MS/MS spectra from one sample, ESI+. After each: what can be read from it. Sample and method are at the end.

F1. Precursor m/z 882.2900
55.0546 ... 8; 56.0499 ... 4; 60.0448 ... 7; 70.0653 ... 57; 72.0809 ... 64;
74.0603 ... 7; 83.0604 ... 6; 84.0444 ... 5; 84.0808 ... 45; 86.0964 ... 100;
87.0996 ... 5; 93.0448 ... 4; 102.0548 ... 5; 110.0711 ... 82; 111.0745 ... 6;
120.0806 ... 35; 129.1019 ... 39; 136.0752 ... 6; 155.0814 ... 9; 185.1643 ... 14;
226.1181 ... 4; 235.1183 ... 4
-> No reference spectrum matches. No formula scored well. Fragments with one fitting formula: 120.0806 C8H10N+, 110.0711 C5H8N3+, 86.0964 C5H12N+, 84.0808 C5H10N+, 74.0603 C3H8NO+, 72.0809 C4H10N+, 70.0653 C4H8N+, 55.0546 C4H7+. Often a marker: 120.0806 (phenylalanine immonium), 110.0711 (histidine immonium), 86.0964 (leucine or isoleucine immonium); isomers are possible. It comes off at 304 s.

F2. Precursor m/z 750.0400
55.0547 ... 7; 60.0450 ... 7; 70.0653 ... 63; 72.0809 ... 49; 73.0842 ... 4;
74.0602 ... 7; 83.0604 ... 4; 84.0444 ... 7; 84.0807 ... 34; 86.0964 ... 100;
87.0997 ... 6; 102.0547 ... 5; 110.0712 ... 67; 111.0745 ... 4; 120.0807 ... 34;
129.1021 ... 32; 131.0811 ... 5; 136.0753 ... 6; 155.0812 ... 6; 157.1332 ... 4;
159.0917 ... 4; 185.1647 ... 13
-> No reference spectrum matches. No formula scored well. Fragments with one fitting formula: 120.0807 C8H10N+, 86.0964 C5H12N+, 84.0807 C5H10N+, 84.0444 C4H6NO+, 74.0602 C3H8NO+, 72.0809 C4H10N+, 70.0653 C4H8N+, 55.0547 C4H7+. Often a marker: 120.0807 (phenylalanine immonium), 86.0964 (leucine or isoleucine immonium), 84.0807 (lysine or pipecolate immonium); isomers are possible. It comes off at 316 s.

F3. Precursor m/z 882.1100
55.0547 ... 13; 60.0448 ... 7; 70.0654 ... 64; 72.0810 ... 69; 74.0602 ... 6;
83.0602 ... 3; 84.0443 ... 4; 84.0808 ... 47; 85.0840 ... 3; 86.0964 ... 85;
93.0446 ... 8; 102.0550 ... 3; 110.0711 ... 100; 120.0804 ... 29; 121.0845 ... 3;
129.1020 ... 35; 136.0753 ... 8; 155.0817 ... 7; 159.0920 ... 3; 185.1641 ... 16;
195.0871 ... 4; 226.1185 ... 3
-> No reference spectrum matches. No formula scored well. Fragments with one fitting formula: 120.0804 C8H10N+, 110.0711 C5H8N3+, 93.0446 C5H5N2+, 86.0964 C5H12N+, 84.0808 C5H10N+, 72.0810 C4H10N+, 70.0654 C4H8N+, 55.0547 C4H7+. Often a marker: 120.0804 (phenylalanine immonium), 110.0711 (histidine immonium), 86.0964 (leucine or isoleucine immonium); isomers are possible. It comes off at 316 s.

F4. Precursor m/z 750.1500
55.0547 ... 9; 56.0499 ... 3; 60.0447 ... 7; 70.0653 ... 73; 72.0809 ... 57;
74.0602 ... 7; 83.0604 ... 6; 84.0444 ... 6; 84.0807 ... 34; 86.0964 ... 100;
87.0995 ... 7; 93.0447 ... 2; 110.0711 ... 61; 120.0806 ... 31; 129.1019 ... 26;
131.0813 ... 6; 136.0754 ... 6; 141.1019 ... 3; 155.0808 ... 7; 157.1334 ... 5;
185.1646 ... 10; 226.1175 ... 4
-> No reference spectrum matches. No formula scored well. Fragments with one fitting formula: 120.0806 C8H10N+, 110.0711 C5H8N3+, 86.0964 C5H12N+, 84.0807 C5H10N+, 72.0809 C4H10N+, 70.0653 C4H8N+, 60.0447 C2H6NO+, 55.0547 C4H7+. Often a marker: 120.0806 (phenylalanine immonium), 110.0711 (histidine immonium), 86.0964 (leucine or isoleucine immonium); isomers are possible. It comes off at 319 s.

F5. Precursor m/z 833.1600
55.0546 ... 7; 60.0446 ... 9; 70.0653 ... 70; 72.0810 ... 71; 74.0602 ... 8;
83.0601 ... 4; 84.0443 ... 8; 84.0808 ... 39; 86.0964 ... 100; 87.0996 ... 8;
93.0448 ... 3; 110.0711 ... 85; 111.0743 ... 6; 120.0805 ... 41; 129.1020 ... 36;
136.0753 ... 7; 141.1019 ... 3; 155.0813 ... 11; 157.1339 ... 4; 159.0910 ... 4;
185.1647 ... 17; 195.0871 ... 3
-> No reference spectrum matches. No formula scored well. Fragments with one fitting formula: 120.0805 C8H10N+, 110.0711 C5H8N3+, 86.0964 C5H12N+, 84.0808 C5H10N+, 74.0602 C3H8NO+, 72.0810 C4H10N+, 70.0653 C4H8N+, 60.0446 C2H6NO+. Often a marker: 120.0805 (phenylalanine immonium), 110.0711 (histidine immonium), 86.0964 (leucine or isoleucine immonium); isomers are possible. It comes off at 322 s.

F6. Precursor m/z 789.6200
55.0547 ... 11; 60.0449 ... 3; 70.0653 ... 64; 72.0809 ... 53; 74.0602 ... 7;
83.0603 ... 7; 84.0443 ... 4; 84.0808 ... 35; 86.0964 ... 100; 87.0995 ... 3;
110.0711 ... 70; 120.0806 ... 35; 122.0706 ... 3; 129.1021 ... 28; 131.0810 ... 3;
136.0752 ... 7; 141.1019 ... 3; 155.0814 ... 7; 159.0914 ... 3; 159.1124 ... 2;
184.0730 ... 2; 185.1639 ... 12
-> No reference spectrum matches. No formula scored well. Fragments with one fitting formula: 120.0806 C8H10N+, 110.0711 C5H8N3+, 86.0964 C5H12N+, 84.0808 C5H10N+, 74.0602 C3H8NO+, 72.0809 C4H10N+, 70.0653 C4H8N+, 55.0547 C4H7+. Often a marker: 120.0806 (phenylalanine immonium), 110.0711 (histidine immonium), 84.0808 (lysine or pipecolate immonium); isomers are possible. It comes off at 323 s.

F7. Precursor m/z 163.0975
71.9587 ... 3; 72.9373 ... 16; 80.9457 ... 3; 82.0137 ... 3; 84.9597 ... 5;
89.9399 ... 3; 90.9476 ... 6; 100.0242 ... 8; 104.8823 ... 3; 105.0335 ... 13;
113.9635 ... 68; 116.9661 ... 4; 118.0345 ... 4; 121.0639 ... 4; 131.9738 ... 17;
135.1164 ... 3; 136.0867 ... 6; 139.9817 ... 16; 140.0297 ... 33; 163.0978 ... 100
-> Ion formula probably C8H11N4+. This spectrum alone may not be enough to confirm it. It comes off at 325 s.

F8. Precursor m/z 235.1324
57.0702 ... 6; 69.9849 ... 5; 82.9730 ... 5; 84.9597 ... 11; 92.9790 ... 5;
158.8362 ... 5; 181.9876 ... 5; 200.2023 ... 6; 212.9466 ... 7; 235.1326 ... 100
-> Ion formula probably C14H19O3+. Another ion of the same compound would help confirm this. It comes off at 326 s.

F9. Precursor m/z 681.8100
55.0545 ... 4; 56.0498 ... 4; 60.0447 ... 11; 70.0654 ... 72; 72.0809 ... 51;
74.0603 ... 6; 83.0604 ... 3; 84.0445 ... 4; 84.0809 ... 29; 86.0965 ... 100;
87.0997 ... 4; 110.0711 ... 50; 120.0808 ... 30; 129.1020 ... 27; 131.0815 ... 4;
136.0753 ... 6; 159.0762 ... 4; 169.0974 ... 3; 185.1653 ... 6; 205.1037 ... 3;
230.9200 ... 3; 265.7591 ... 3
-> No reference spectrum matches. No formula scored well. Fragments with one fitting formula: 120.0808 C8H10N+, 110.0711 C5H8N3+, 86.0965 C5H12N+, 84.0809 C5H10N+, 74.0603 C3H8NO+, 72.0809 C4H10N+, 70.0654 C4H8N+, 60.0447 C2H6NO+. Often a marker: 120.0808 (phenylalanine immonium), 110.0711 (histidine immonium), 86.0965 (leucine or isoleucine immonium); isomers are possible. It comes off at 333 s.

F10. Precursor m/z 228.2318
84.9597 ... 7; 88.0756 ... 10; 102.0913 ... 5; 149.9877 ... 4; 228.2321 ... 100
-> Assigned ions: 102.0913 C5H12NO+, 88.0756 C4H10NO+. [M+H]+ of C14H29NO; probably Tetradecanamide, CCCCCCCCCCCCCC(N)=O or a near isomer. Likely class: Fatty Acyls. (p = 0.71). It comes off at 408 s.
Candidates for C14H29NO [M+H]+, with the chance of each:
Tetradecanamide, CCCCCCCCCCCCCC(N)=O (71%)
N-pentylnonanamide, CCCCCCCCC(=O)NCCCCC (3%)
other (26%)

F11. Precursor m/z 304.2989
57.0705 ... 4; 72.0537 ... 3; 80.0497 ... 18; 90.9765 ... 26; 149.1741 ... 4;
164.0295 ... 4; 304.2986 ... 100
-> Composition C21H38N+; not identified further. This scan alone may not settle the call. It comes off at 448 s.

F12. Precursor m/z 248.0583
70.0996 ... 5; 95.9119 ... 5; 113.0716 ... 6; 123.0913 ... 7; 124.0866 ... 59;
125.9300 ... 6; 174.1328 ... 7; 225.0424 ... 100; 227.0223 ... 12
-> Likely siloxane background ion. (p = 0.95). It comes off at 455 s.

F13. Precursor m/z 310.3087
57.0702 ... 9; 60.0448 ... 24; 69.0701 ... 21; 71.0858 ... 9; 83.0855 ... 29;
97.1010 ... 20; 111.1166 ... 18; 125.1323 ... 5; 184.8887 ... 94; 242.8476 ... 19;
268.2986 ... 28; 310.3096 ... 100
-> Peaks explained: 268.2986 C18H38N+, 111.1166 C8H15+, 97.1010 C7H13+, 83.0855 C6H11+, 69.0701 C5H9+, 60.0448 C2H6NO+. Composition C20H40NO+; not identified further. (p = 1.00). It comes off at 705 s.
Candidates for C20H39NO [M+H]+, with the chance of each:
N-[(Z)-octadec-9-enyl]acetamide, CCCCCCCCC=CCCCCCCCCNC(C)=O (30%)
other (70%)

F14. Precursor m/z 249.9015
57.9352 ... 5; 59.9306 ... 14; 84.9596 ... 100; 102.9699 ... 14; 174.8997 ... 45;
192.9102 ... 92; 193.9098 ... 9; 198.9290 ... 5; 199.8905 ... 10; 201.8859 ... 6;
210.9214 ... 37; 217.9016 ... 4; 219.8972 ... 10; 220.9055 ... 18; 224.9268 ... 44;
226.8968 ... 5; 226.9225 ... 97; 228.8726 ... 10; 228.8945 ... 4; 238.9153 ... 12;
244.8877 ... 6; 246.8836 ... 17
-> Likely inorganic or metal-containing ion. (p = 0.80). It comes off at 718 s.

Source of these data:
Instrument: Q Exactive
Sample metadata: run type: blank
Study: ABX 3D Mouse Plates 22-28
